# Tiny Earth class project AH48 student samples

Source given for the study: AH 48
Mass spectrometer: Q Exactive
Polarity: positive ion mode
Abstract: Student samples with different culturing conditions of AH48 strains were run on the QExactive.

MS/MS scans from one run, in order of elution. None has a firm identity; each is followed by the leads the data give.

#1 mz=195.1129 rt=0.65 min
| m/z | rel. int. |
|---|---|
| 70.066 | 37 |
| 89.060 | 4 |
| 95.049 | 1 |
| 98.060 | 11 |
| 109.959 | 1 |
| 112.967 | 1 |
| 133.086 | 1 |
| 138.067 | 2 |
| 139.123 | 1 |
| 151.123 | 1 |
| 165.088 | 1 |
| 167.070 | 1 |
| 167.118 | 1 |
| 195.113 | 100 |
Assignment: Tentatively O=C1C2CCCN2C(=O)C2CCCN12 or a related isomer (C10H14N2O2, [M+H]+). Class: Carboxylic acids and derivatives.
Peaks:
  70.066: C4H8N+
  98.060: C5H8NO+ loss of C5H7NO
  195.113: precursor
Chance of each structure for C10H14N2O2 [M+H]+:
  O=C1C2CCCN2C(=O)C2CCCN12 (0.59)
  C=CCC1NC(=O)C2CCCN2C1=O (0.04)
  none of these (0.37)

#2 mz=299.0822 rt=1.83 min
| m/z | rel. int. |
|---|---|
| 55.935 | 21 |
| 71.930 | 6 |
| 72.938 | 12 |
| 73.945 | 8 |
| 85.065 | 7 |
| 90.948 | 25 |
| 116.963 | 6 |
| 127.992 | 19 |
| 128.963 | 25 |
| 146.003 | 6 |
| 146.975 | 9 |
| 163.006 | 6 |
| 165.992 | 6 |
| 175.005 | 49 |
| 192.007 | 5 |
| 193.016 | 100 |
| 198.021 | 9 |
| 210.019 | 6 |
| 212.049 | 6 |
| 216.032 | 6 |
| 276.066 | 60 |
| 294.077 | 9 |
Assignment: Probably not a sample metabolite as such: iron adduct ion, FeC12H21NO4+.

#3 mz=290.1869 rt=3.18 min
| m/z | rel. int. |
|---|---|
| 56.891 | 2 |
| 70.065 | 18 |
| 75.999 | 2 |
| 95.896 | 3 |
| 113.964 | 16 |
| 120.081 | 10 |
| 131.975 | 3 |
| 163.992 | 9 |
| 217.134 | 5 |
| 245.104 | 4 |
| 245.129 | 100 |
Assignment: Ion formula probably C16H24N3O2+.
Peaks:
  70.065: C4H8N+
  120.081: C8H10N+
  217.134: C13H17N2O+ loss of C3H7NO
  245.129: C14H17N2O2+ loss of C2H7N

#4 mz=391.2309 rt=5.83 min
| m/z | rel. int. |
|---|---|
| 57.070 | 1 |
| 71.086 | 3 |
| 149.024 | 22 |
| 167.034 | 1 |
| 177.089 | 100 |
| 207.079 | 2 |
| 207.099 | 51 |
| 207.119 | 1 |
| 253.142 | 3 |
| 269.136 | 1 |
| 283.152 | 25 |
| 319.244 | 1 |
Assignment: [M+H]+ of C15H30N6O6, probably Hexa(methoxymethyl)melamine, COCN(COC)c1nc(N(COC)COC)nc(N(COC)COC)n1. Class: Organonitrogen compounds.
Peaks:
  149.024: C8H5O3+
  177.089: C7H9N6+
  207.099: C8H11N6O+
Chance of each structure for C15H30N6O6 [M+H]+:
  Hexa(methoxymethyl)melamine, COCN(COC)c1nc(N(COC)COC)nc(N(COC)COC)n1 (0.79)
  none of these (0.21)

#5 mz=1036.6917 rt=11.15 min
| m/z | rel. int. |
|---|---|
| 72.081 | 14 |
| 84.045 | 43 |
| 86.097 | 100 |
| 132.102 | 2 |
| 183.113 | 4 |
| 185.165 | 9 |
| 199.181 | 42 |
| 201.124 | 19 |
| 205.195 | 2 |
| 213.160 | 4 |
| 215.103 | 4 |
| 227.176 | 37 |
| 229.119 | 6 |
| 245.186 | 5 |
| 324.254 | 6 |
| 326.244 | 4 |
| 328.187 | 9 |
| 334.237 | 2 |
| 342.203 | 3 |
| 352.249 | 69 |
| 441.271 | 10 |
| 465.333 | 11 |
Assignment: Ion C53H94N7O13+, likely [M+H]+ of C53H93N7O13; structure open. Class: Peptidomimetics.
Peaks:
  72.081: C4H10N+
  84.045: C4H6NO+
  86.097: C5H12N+
  185.165: C10H21N2O+
  199.181: C11H23N2O+
  201.124: C9H17N2O3+
  227.176: C12H23N2O2+
  229.119: C10H17N2O4+
  245.186: C12H25N2O3+
  324.254: C19H34NO3+
  328.187: C15H26N3O5+
  352.249: C20H34NO4+
Chance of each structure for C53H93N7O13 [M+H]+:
  Surfactin C, CC(C)CCCCCCCCCC1CC(O)=NC(CCC(=O)O)C(O)=NC(CC(C)C)C(O)=NC(CC(C)C)C(O)=NC(C(C)C)C(O)=NC(CC(=O)O)C(O)=NC(CC(C)C)C(O)=NC(CC(C)C)C(=O)O1 (0.30)
  CCCCCCCCCCCCC1CC(=O)NC(CCC(=O)O)C(=O)NC(CC(C)C)C(=O)NC(CC(C)C)C(=O)NC(C(C)C)C(=O)NC(CC(=O)O)C(=O)NC(CC(C)C)C(=O)NC(CC(C)C)C(=O)O1 (0.15)
  CC(C)CCCCCCCCCCC1OC(=O)C(CC(C)C)NC(=O)C(CC(C)C)NC(=O)C(CC(=O)O)NC(=O)C(C(C)C)NC(=O)C(CC(C)C)NC(=O)C(CC(C)C)NC(=O)C(CCC(=O)O)NC1=O (0.07)
  CCC(C)CCCCCCCCC1CC(O)=NC(CCC(=O)O)C(O)=NC(CC(C)C)C(O)=NC(CC(C)C)C(O)=NC(C(C)C)C(O)=NC(CC(=O)O)C(O)=NC(CC(C)C)C(O)=NC(CC(C)C)C(=O)O1 (0.06)
  CCC(C)CCCCCCCCC1CC(=O)NC(CCC(=O)O)C(=O)NC(CC(C)C)C(=O)NC(CC(C)C)C(=O)NC(C(C)C)C(=O)NC(CC(=O)O)C(=O)NC(CC(C)C)C(=O)NC(C(C)CC)C(=O)O1 (0.05)
  none of these (0.37)

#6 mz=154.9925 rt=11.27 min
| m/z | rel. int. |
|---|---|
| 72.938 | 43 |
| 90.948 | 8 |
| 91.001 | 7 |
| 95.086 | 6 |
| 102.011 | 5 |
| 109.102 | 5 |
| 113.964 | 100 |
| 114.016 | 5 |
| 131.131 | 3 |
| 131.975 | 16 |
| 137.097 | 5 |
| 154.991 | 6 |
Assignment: Likely inorganic or metal-containing ion.

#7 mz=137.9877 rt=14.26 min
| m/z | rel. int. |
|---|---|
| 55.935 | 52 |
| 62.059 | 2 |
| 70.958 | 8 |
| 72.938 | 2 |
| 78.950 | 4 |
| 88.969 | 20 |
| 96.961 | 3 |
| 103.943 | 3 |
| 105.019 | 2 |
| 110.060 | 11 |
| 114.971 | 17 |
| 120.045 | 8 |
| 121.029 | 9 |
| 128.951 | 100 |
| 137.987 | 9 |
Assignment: Likely inorganic or metal-containing ion.
